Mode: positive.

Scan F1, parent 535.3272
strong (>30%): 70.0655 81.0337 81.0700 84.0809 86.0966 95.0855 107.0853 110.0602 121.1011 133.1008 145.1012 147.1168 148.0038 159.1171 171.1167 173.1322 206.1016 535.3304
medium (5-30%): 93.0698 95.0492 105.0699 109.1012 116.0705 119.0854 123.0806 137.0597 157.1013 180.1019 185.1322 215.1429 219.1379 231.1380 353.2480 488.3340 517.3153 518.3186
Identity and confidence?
Ranked ion formulas (unconfirmed): C31H43N4O4+, score 0.17. Precursor loses H2O to 517.3153. By mass alone: 173.1322 C13H17+, 171.1167 C13H15+, 159.1171 C12H15+, 157.1013 C12H13+, 147.1168 C11H15+, 145.1012 C11H13+, 119.0854 C9H11+, 116.0705 C5H10NO2+, 109.1012 C8H13+, 107.0853 C8H11+, 105.0699 C8H9+, 95.0855 C7H11+, 93.0698 C7H9+, 86.0966 C5H12N+, 84.0809 C5H10N+, 81.0700 C6H9+, 70.0655 C4H8N+. Commonly read as 86.0966 (leucine or isoleucine immonium), 84.0809 (lysine or pipecolate immonium), 70.0655 (proline immonium), though other structures fit. Retention time: 3.3 min.

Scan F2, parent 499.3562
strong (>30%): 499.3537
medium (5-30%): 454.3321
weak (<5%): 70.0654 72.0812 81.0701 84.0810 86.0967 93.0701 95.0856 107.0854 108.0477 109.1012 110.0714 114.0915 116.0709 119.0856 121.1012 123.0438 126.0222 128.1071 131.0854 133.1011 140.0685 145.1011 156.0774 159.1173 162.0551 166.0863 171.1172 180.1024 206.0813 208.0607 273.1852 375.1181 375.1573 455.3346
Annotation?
Ranked ion formulas (unconfirmed): C27H51N2O4S+, score 0.23. By mass alone: 171.1172 C13H15+, 159.1173 C12H15+, 145.1011 C11H13+, 131.0854 C10H11+, 119.0856 C9H11+, 116.0709 C5H10NO2+, 109.1012 C8H13+, 107.0854 C8H11+, 95.0856 C7H11+, 93.0701 C7H9+, 86.0967 C5H12N+, 84.0810 C5H10N+, 81.0701 C6H9+, 72.0812 C4H10N+, 70.0654 C4H8N+. Commonly read as 86.0967 (leucine or isoleucine immonium), 84.0810 (lysine or pipecolate immonium), 70.0654 (proline immonium), though other structures fit. Retention time: 3.3 min.

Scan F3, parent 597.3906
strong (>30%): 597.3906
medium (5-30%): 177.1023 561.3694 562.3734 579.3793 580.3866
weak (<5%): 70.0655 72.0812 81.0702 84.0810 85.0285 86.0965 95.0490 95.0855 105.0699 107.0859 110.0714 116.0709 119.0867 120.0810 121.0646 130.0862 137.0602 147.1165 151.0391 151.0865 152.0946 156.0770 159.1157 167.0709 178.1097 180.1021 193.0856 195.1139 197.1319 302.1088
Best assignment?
Ion C35H53N2O6+, likely [M+H]+ of C35H52N2O6; structure open. Retention time: 3.3 min.
Structure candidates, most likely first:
- CC(O)(C1OC1C(C)(O)C(C)(CO)CCc1ccnc(N)c1)C1CCC2(O)C3=CC(O)C4CC(O)CCC4(C)C3CCC12C as [M+H-H2O]+ (in silico) (0.12)
- CC(C(O)CC(=CCC=O)C(C)(C)CCn1ccnc1)C1CCC2(O)C3=CC(=O)C4CC(O)C(O)CC4(C)C3CCC12C as [M+H]+ (0.11)
- CC(O)(C1OC1C(C)(O)C(C)(C)CCc1ccnc(N)c1)C1CCC2(O)C3=CC(=O)C4CC(O)CCC4(C)C3CCC12C as [M+H]+ (0.10)
- something else (0.67)
Fragment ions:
- 597.3906: precursor
- 580.3866: C35H52N2O5+•
- 579.3793: C35H51N2O5+ (loss of H2O)
- 561.3694: C35H49N2O4+ (loss of 2 H2O)
- 197.1319: C15H17+
- 195.1139: C10H15N2O2+
- 193.0856: C11H13O3+
- 180.1021: C10H14NO2+
- 177.1023: C10H13N2O+
- 167.0709: C9H11O3+
- 159.1157: C12H15+
- 151.0865: C8H11N2O+
- 151.0391: C8H7O3+
- 147.1165: C11H15+
- 137.0602: C8H9O2+
- 130.0862: C6H12NO2+
- 121.0646: C8H9O+
- 120.0810: C8H10N+
- 119.0867: C9H11+
- 116.0709: C5H10NO2+
- 107.0859: C8H11+
- 105.0699: C8H9+
- 95.0855: C7H11+
- 95.0490: C6H7O+
- 86.0965: C5H12N+
- 85.0285: C4H5O2+
- 84.0810: C5H10N+
- 81.0702: C6H9+
- 72.0812: C4H10N+
- 70.0655: C4H8N+

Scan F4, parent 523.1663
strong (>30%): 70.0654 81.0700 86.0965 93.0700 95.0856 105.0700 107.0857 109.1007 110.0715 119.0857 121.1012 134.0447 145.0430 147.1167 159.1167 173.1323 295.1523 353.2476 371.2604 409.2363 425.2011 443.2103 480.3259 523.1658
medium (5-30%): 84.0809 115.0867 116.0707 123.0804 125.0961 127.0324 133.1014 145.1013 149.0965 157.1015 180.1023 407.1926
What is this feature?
Precursor loses SO3 to 443.2103. By mass alone: 173.1323 C13H17+, 159.1167 C12H15+, 157.1015 C12H13+, 147.1167 C11H15+, 145.1013 C11H13+, 119.0857 C9H11+, 116.0707 C5H10NO2+, 115.0867 C5H11N2O+, 109.1007 C8H13+, 107.0857 C8H11+, 105.0700 C8H9+, 95.0856 C7H11+, 93.0700 C7H9+, 86.0965 C5H12N+, 84.0809 C5H10N+, 81.0700 C6H9+, 70.0654 C4H8N+. Commonly read as 86.0965 (leucine or isoleucine immonium), 84.0809 (lysine or pipecolate immonium), 70.0654 (proline immonium), though other structures fit. Retention time: 3.5 min.

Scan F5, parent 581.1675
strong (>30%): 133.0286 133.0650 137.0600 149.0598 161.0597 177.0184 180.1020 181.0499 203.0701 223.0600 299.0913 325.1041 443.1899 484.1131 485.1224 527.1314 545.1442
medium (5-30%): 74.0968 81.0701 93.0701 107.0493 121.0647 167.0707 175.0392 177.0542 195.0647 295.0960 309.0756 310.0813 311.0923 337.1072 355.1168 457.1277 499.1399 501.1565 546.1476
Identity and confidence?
Precursor loses 2 H2O to 545.1442. By mass alone: 93.0701 C7H9+, 81.0701 C6H9+, 74.0968 C4H12N+. Retention time: 3.6 min.

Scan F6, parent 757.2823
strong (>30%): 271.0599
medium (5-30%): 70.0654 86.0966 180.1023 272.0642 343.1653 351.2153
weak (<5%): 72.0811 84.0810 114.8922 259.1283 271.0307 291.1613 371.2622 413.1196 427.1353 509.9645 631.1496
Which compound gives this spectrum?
By mass alone: 86.0966 C5H12N+, 70.0654 C4H8N+. Commonly read as 86.0966 (leucine or isoleucine immonium), though other structures fit. Retention time: 3.6 min.

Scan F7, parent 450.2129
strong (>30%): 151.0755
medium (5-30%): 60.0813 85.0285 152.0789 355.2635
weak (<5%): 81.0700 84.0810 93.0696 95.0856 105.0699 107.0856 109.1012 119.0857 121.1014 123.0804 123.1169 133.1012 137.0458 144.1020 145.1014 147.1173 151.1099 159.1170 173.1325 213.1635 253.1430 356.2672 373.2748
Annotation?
By mass alone: 85.0285 C4H5O2+, 60.0813 C3H10N+. Retention time: 3.6 min.

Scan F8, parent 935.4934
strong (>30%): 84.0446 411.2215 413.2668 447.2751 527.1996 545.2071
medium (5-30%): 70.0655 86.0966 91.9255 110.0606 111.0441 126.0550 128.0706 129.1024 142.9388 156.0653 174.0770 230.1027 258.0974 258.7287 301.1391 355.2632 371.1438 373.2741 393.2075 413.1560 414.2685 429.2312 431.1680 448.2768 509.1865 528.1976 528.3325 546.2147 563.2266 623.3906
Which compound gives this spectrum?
By mass alone: 86.0966 C5H12N+, 84.0446 C4H6NO+, 70.0655 C4H8N+. Commonly read as 84.0446 (glutamate or glutamine fragment), though other structures fit. Retention time: 3.8 min.

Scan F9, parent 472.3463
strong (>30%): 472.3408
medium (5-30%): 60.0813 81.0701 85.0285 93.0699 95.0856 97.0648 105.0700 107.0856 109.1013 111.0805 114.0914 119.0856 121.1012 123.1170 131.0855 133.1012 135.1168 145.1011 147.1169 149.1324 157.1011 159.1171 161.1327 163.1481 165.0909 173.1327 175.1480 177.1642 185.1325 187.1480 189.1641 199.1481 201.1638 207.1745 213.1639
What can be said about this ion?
Ranked ion formulas (unconfirmed): C26H50NO4S+, score 0.40. By mass alone: 173.1327 C13H17+, 163.1481 C12H19+, 161.1327 C12H17+, 159.1171 C12H15+, 157.1011 C12H13+, 149.1324 C11H17+, 147.1169 C11H15+, 145.1011 C11H13+, 135.1168 C10H15+, 131.0855 C10H11+, 123.1170 C9H15+, 119.0856 C9H11+, 109.1013 C8H13+, 107.0856 C8H11+, 105.0700 C8H9+, 95.0856 C7H11+, 93.0699 C7H9+, 85.0285 C4H5O2+, 81.0701 C6H9+, 60.0813 C3H10N+. Commonly read as 85.0285 (the acylcarnitine marker), though other structures fit. Retention time: 4.0 min.

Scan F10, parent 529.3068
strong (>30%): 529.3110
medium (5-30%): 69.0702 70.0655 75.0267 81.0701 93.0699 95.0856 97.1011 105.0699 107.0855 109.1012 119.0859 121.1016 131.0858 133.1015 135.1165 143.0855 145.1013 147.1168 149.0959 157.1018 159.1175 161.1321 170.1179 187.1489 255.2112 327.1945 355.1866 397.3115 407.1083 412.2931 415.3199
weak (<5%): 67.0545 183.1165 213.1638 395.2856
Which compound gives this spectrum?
By mass alone: 161.1321 C12H17+, 159.1175 C12H15+, 157.1018 C12H13+, 147.1168 C11H15+, 145.1013 C11H13+, 143.0855 C11H11+, 135.1165 C10H15+, 131.0858 C10H11+, 119.0859 C9H11+, 109.1012 C8H13+, 107.0855 C8H11+, 105.0699 C8H9+, 97.1011 C7H13+, 95.0856 C7H11+, 93.0699 C7H9+, 81.0701 C6H9+, 70.0655 C4H8N+, 69.0702 C5H9+, 67.0545 C5H7+. Commonly read as 70.0655 (proline immonium), though other structures fit. Retention time: 4.2 min.

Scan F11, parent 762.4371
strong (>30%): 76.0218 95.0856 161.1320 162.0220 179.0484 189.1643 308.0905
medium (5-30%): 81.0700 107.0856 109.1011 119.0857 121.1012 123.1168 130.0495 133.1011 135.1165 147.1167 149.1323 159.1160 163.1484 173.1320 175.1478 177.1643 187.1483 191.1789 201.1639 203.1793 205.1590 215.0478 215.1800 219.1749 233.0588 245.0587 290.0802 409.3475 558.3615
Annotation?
Tentative composition C40H64N3O9S+. Retention time: 4.5 min.
Fragment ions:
- 219.1749: C15H23O+
- 215.1800: C16H23+
- 205.1590: C14H21O+
- 203.1793: C15H23+
- 201.1639: C15H21+
- 191.1789: C14H23+
- 189.1643: C14H21+
- 187.1483: C14H19+
- 177.1643: C13H21+
- 175.1478: C13H19+
- 173.1320: C13H17+
- 163.1484: C12H19+
- 162.0220: C5H8NO3S+
- 161.1320: C12H17+
- 159.1160: C12H15+
- 149.1323: C11H17+
- 147.1167: C11H15+
- 135.1165: C10H15+
- 130.0495: C5H8NO3+
- 123.1168: C9H15+
- 119.0857: C9H11+
- 109.1011: C8H13+
- 107.0856: C8H11+
- 95.0856: C7H11+
- 81.0700: C6H9+
- 76.0218: C2H6NS+

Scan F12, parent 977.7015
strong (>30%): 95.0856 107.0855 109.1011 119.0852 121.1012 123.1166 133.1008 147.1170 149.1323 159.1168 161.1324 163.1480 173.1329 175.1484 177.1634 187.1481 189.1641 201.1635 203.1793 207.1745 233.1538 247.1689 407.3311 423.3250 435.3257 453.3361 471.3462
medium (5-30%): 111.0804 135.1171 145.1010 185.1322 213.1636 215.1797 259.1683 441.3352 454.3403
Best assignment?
Tentative composition C60H97O10+. Retention time: 4.5 min.
Fragment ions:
- 471.3462: C30H47O4+
- 453.3361: C30H45O3+
- 441.3352: C29H45O3+
- 435.3257: C30H43O2+
- 423.3250: C29H43O2+
- 407.3311: C29H43O+
- 259.1683: C17H23O2+
- 247.1689: C16H23O2+
- 233.1538: C15H21O2+
- 215.1797: C16H23+
- 213.1636: C16H21+
- 207.1745: C14H23O+
- 203.1793: C15H23+
- 201.1635: C15H21+
- 189.1641: C14H21+
- 187.1481: C14H19+
- 185.1322: C14H17+
- 177.1634: C13H21+
- 175.1484: C13H19+
- 173.1329: C13H17+
- 163.1480: C12H19+
- 161.1324: C12H17+
- 159.1168: C12H15+
- 149.1323: C11H17+
- 147.1170: C11H15+
- 145.1010: C11H13+
- 135.1171: C10H15+
- 123.1166: C9H15+
- 119.0852: C9H11+
- 111.0804: C7H11O+
- 109.1011: C8H13+
- 107.0855: C8H11+
- 95.0856: C7H11+

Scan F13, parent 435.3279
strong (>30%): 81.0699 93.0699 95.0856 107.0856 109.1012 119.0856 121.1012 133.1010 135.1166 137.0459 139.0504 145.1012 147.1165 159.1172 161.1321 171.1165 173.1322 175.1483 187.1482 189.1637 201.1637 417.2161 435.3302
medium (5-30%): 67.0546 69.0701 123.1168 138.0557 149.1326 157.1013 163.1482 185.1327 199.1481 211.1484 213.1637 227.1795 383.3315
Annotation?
By mass alone: 173.1322 C13H17+, 163.1482 C12H19+, 161.1321 C12H17+, 159.1172 C12H15+, 157.1013 C12H13+, 149.1326 C11H17+, 147.1165 C11H15+, 145.1012 C11H13+, 138.0557 C7H8NO2+, 135.1166 C10H15+, 123.1168 C9H15+, 119.0856 C9H11+, 109.1012 C8H13+, 107.0856 C8H11+, 95.0856 C7H11+, 93.0699 C7H9+, 81.0699 C6H9+, 69.0701 C5H9+, 67.0546 C5H7+. Retention time: 4.5 min.

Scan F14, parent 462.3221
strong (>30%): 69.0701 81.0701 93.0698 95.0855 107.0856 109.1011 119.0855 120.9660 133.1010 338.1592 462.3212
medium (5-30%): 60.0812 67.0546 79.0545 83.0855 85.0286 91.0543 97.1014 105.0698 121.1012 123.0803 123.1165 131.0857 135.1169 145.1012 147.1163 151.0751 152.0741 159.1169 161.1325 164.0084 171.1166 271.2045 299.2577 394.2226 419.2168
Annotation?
By mass alone: 171.1166 C13H15+, 161.1325 C12H17+, 159.1169 C12H15+, 145.1012 C11H13+, 135.1169 C10H15+, 131.0857 C10H11+, 123.1165 C9H15+, 119.0855 C9H11+, 109.1011 C8H13+, 107.0856 C8H11+, 105.0698 C8H9+, 97.1014 C7H13+, 95.0855 C7H11+, 93.0698 C7H9+, 91.0543 C7H7+, 85.0286 C4H5O2+, 83.0855 C6H11+, 81.0701 C6H9+, 79.0545 C6H7+, 69.0701 C5H9+, 67.0546 C5H7+, 60.0812 C3H10N+. Commonly read as 91.0543 (benzyl or tropylium), 85.0286 (the acylcarnitine marker), though other structures fit. Retention time: 4.9 min.

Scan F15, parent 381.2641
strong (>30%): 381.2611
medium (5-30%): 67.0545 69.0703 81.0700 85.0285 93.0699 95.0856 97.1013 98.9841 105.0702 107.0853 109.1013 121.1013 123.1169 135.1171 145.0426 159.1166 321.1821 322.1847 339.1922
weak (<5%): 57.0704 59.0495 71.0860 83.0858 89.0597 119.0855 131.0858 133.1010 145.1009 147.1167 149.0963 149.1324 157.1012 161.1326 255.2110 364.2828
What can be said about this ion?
Tentative composition C22H37O5+. Retention time: 5.0 min.
Fragment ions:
- 381.2611: precursor
- 255.2110: C19H27+ (loss of C3H10O5)
- 161.1326: C12H17+
- 159.1166: C12H15+
- 157.1012: C12H13+
- 149.1324: C11H17+
- 149.0963: C10H13O+
- 147.1167: C11H15+
- 145.1009: C11H13+
- 135.1171: C10H15+
- 131.0858: C10H11+
- 123.1169: C9H15+
- 119.0855: C9H11+
- 109.1013: C8H13+
- 107.0853: C8H11+
- 105.0702: C8H9+
- 97.1013: C7H13+
- 95.0856: C7H11+
- 93.0699: C7H9+
- 85.0285: C4H5O2+
- 83.0858: C6H11+
- 81.0700: C6H9+
- 71.0860: C5H11+
- 69.0703: C5H9+
- 67.0545: C5H7+
- 59.0495: C3H7O+
- 57.0704: C4H9+

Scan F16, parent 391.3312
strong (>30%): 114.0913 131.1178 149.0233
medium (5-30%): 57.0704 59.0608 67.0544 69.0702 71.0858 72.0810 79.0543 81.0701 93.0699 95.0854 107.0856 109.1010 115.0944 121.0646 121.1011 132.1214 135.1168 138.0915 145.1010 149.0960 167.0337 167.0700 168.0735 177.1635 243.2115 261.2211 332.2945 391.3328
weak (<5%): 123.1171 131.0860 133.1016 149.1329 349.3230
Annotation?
Ion C24H43N2O2+, likely [M+H]+ of C24H42N2O2; structure open. Retention time: 5.1 min.
Fragment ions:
- 391.3328: precursor
- 349.3230: C22H41N2O+ (loss of C2H2O)
- 332.2945: C22H38NO+ (loss of C2H5NO)
- 261.2211: C18H29O+ (loss of C6H14N2O)
- 243.2115: C18H27+ (loss of C6H16N2O2)
- 177.1635: C13H21+
- 149.1329: C11H17+
- 149.0960: C10H13O+
- 145.1010: C11H13+
- 138.0915: C8H12NO+
- 135.1168: C10H15+
- 131.1178: C6H15N2O+
- 131.0860: C10H11+
- 123.1171: C9H15+
- 121.0646: C8H9O+
- 114.0913: C6H12NO+
- 109.1010: C8H13+
- 107.0856: C8H11+
- 95.0854: C7H11+
- 93.0699: C7H9+
- 81.0701: C6H9+
- 79.0543: C6H7+
- 72.0810: C4H10N+
- 71.0858: C5H11+
- 69.0702: C5H9+
- 67.0544: C5H7+
- 59.0608: C2H7N2+
- 57.0704: C4H9+

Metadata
Sample origin: Mus musculus
MS platform: Q Exactive
Study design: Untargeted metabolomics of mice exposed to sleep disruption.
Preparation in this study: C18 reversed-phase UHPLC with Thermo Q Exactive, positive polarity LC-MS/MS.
Strain: C57BL/6N
Treatment: sleep disruption (group not specified)
Method: C18 reversed-phase UHPLC, positive mode, Q Exactive
Project: ONR MouseStudy
